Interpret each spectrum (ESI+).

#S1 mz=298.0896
70.0659;44 [C4H8N+] 72.0814;53 [C4H10N+] 83.0108;63 [C2H4NaO2+]
84.0813;59 [C5H10N+] 85.0767;28 86.0970;175 [C5H12N+]
100.0760;39 [C5H10NO+] 112.1123;56 [C7H14N+] 113.0214;75 [C3H6NaO3+]
114.0915;43 [C6H12NO+] 198.1597;55 208.0584;241 [C8H11NNaO4+]
213.1231;27 226.0687;750 [C8H13NNaO5+] 227.1390;30
266.1135;33 266.1858;73 280.2120;36
282.0512;110 284.0317;64 298.0896;1000 [C11H17NNaO7+ precursor]
-> C11H17NNaO7+; most likely C11H17NO7 as [M+Na]+. No structure assigned. (p = 0.90). RT = 3.8 min.
Candidates for C11H17NO7 [M+Na]+, with the chance of each: CC(O)=NC1C2OCC(O2)C(O)C1OC(C)C(=O)O: 27%; CC(=O)NC1C2COC(O2)C(O)C1OC(C)C(=O)O: 5%; not listed: 68%

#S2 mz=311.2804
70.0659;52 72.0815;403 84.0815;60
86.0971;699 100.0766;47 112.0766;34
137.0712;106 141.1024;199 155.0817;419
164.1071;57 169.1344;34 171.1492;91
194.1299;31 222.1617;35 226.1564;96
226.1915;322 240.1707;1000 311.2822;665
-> Fragments with one fitting formula: 141.1024 C7H13N2O+, 86.0971 C5H12N+, 84.0815 C5H10N+, 72.0815 C4H10N+, 70.0659 C4H8N+. No confident formula. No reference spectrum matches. RT = 3.8 min

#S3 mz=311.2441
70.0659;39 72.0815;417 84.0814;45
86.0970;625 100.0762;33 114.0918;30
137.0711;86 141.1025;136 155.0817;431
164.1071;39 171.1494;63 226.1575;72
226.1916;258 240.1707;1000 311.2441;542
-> Fragments with one fitting formula: 155.0817 C7H11N2O2+, 141.1025 C7H13N2O+, 137.0711 C7H9N2O+, 86.0970 C5H12N+, 72.0815 C4H10N+. No confident formula. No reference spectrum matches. RT = 3.8 min

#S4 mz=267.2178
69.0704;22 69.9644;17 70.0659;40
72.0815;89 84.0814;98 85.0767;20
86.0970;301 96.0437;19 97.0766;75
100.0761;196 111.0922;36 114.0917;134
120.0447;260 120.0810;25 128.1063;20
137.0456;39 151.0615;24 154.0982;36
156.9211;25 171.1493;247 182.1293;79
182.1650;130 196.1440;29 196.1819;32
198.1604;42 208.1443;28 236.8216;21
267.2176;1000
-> Fragments with one fitting formula: 154.0982 C7H12N3O+, 120.0810 C8H10N+, 114.0917 C6H12NO+, 111.0922 C6H11N2+, 100.0761 C5H10NO+, 97.0766 C5H9N2+, 86.0970 C5H12N+, 85.0767 C4H9N2+, 84.0814 C5H10N+, 72.0815 C4H10N+, 70.0659 C4H8N+. No confident formula. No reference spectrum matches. RT = 3.8 min

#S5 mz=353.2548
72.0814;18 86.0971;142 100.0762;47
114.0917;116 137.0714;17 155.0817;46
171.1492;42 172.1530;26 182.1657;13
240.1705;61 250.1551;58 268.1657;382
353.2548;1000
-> Fragments with one fitting formula: 155.0817 C7H11N2O2+, 114.0917 C6H12NO+, 100.0762 C5H10NO+, 86.0971 C5H12N+. No confident formula. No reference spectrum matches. RT = 3.8 min

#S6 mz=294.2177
84.0814;47 [C5H10N+] 86.0970;116 [C5H12N+] 149.1066;18
191.1180;58 [C11H15N2O+] 209.1288;371 [C11H17N2O2+] 294.2176;1000 [C16H28N3O2+ precursor]
-> Best ion formula, uncertain: C16H28N3O2+. (p = 0.58). RT = 3.8 min

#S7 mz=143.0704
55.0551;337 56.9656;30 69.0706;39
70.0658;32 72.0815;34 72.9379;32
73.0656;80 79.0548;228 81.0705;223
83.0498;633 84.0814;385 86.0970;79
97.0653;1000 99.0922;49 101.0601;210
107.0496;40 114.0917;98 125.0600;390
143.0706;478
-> Mass differences fit H2O to 125.0600, CH2O2 to 97.0653, C2H4O2 to 83.0498, CH2O2 + H2O to 79.0548. Fragments with one fitting formula: 125.0600 C7H9O2+, 101.0601 C5H9O2+, 97.0653 C6H9O+, 83.0498 C5H7O+, 81.0705 C6H9+, 79.0548 C6H7+, 73.0656 C4H9O+. No confident formula. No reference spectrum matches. RT = 3.8 min

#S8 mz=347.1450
84.0450;145 [C4H6NO+] 84.0814;56 [C5H10N+] 86.0970;53 [C5H12N+]
96.0449;36 98.0604;62 [C5H8NO+] 116.0708;41 [C5H10NO2+]
126.0552;436 [C6H8NO2+] 138.0551;1000 [C7H8NO2+] 144.0657;205 [C6H10NO3+]
162.0764;52 [C6H12NO4+] 168.0654;114 [C8H10NO3+] 186.0763;50 [C8H12NO4+]
-> Tentatively (NAM)-A, CC(=O)NC1C(O)OC(CO)C(O)C1OC(C)C(=O)NC(C)C(=O)O (C14H24N2O9, [M+H-H2O]+). (p = 0.50). RT = 3.8 min.
Candidates for C14H24N2O9 [M+H-H2O]+, with the chance of each: (NAM)-A, CC(=O)NC1C(O)OC(CO)C(O)C1OC(C)C(=O)NC(C)C(=O)O: 50%; not listed: 50%

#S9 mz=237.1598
69.0706;59 [C5H9+] 70.0659;250 [C4H8N+] 72.0815;42 [C4H10N+]
84.0812;30 [C5H10N+] 86.0970;65 [C5H12N+] 95.0613;35 [C5H7N2+]
95.0663;8 98.0967;28 [C6H12N+] 100.0760;14 [C5H10NO+]
103.1195;8 109.0760;8 112.1124;13 [C7H14N+]
114.0920;44 [C6H12NO+] 122.0711;13 124.0868;11
134.0599;10 [C8H8NO+] 135.0912;13 137.0712;155 [C7H9N2O+]
149.1071;14 [C9H13N2+] 152.1178;14 163.1228;27 [C10H15N2+]
165.1016;12 169.0974;85 [C8H13N2O2+] 177.1019;9
178.0978;11 192.0597;9 194.1288;20
195.1125;19 205.1329;16 208.1345;10
209.1401;23 219.1130;80 219.8787;8
220.1443;15 220.1811;11 237.1594;1000 [C13H21N2O2+ precursor]
-> C13H21N2O2+; most likely C13H20N2O2 as [M+H]+. No structure assigned. (p = 0.81). RT = 3.8 min

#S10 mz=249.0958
54.0269;33 67.0113;46 69.0707;38 [C5H9+]
70.0659;109 [C4H8N+] 72.0816;231 [C4H10N+] 72.0850;37
84.0815;115 [C5H10N+] 86.0969;380 [C5H12N+] 91.0829;37
95.0610;128 [C5H7N2+] 100.0761;162 [C5H10NO+] 110.0973;42 [C7H12N+]
112.1126;33 [C7H14N+] 114.0916;106 [C6H12NO+] 129.1022;34 [C6H13N2O+]
132.1252;35 150.1158;50 163.0844;461 [C7H12N2NaO+]
171.1495;55 178.0975;53 [C9H12N3O+] 192.1501;46
209.1527;39 213.1045;45 219.1235;312
231.1121;214 231.1479;46 249.0960;1000 [C9H14N4NaO3+ precursor]
-> Best ion formula, uncertain: C9H14N4NaO3+. (p = 0.68). RT = 3.8 min.
Candidates for C9H14N4O3 [M+Na]+, with the chance of each: Nimorazole, O=[N+]([O-])c1cncn1CCN1CCOCC1: 26%; not listed: 74%

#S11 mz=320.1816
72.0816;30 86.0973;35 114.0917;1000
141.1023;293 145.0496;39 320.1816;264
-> Fragments with one fitting formula: 114.0917 C6H12NO+. Ranked ion formulas (unconfirmed): C13H26N3O6+ (score 0.17, explains 44%). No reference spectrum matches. RT = 3.8 min

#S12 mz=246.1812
70.0659;34 72.0814;82 [C4H10N+] 84.0813;62 [C5H10N+]
86.0970;665 [C5H12N+] 100.0761;1000 [C5H10NO+] 114.0918;68 [C6H12NO+]
114.1031;60 [C5H12N3+] 115.0954;47 142.1226;48 [C8H16NO+]
143.1268;76 146.0608;34 161.0710;325
214.1550;137 [C10H20N3O2+] 229.1340;39 246.1816;241 [C11H24N3O3+ precursor]
-> Best ion formula, uncertain: C11H24N3O3+. (p = 0.76). RT = 3.8 min

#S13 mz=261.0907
56.0503;96 [C3H6N+] 70.0658;819 [C4H8N+] 72.0813;40 [C4H10N+]
84.0812;80 [C5H10N+] 85.0402;40 [C3H5N2O+] 86.0970;107 [C5H12N+]
100.0760;79 [C5H10NO+] 107.0495;74 [C7H7O+] 114.0919;131 [C6H12NO+]
116.0709;276 [C5H10NO2+] 125.0712;29 136.0426;167 [C4H10NO2S+]
146.0600;38 [C9H8NO+] 153.1019;34 [C8H13N2O+] 156.1022;26
163.0872;67 [C9H11N2O+] 169.1342;43 [C9H17N2O+] 173.0715;32
181.0972;256 [C9H13N2O2+] 183.1491;58 191.0811;33
215.1400;62 233.0964;116 [C9H17N2O3S+] 243.0795;101
244.1180;26 261.0903;1000 [C10H17N2O4S+ precursor]
-> C10H17N2O4S+; most likely C10H16N2O4S as [M+H]+. No structure assigned. (p = 0.83). RT = 3.9 min

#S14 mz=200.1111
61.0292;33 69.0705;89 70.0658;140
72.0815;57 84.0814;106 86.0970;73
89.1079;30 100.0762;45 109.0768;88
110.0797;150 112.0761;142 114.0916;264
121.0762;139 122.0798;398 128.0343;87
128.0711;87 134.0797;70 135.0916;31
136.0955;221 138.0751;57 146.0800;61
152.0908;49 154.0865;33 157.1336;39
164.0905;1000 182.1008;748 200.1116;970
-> Ion formula C9H15N2O3+; adduct and structure open. What was isolated is the M+1 isotope of that ion. RT = 3.9 min

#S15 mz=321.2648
70.0659;31 [C4H8N+] 72.0814;37 [C4H10N+] 84.0813;61 [C5H10N+]
85.0766;24 [C4H9N2+] 86.0971;84 [C5H12N+] 89.0885;15
100.0760;24 [C5H10NO+] 112.1124;53 [C7H14N+] 114.0918;72 [C6H12NO+]
116.0709;16 151.0867;21 [C8H11N2O+] 151.1232;433 [C9H15N2+]
171.1491;274 [C9H19N2O+] 191.1178;60 [C11H15N2O+] 198.1605;54 [C10H20N3O+]
242.7590;16 261.1333;19 303.1460;24
303.2182;20 304.2054;19 321.2651;1000 [C18H33N4O+ precursor]
-> Best ion formula, uncertain: C18H33N4O+. Another ion of the same compound would help confirm this. (p = 0.82). RT = 3.9 min

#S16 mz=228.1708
56.0502;149 [C3H6N+] 71.0498;56 [C4H7O+] 86.0970;42 [C5H12N+]
114.0917;114 [C6H12NO+] 141.1024;110 [C7H13N2O+] 196.1446;1000 [C10H18N3O+]
228.1709;255 [C11H22N3O2+ precursor]
-> C11H22N3O2+; most likely C11H21N3O2 as [M+H]+. No structure assigned. (p = 0.83). RT = 3.9 min

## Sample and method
Organism: Caenorhabditis elegans
Mass spectrometer: Q Exactive HF
Study design: Comparative metabolomics of C. elegans mutants lacking lysosome-related organelles (glo-1) or carboxylesterases (cest genes) against wild type, to find which modular ascarosides and glucosides depend on them. Worm body (endo) and spent medium (exo) extracts were analysed.
Sample: method: MS2 acquisition: top5; genotype: glo-1 null mutant; material: spent medium (exo-metabolome)
Dataset: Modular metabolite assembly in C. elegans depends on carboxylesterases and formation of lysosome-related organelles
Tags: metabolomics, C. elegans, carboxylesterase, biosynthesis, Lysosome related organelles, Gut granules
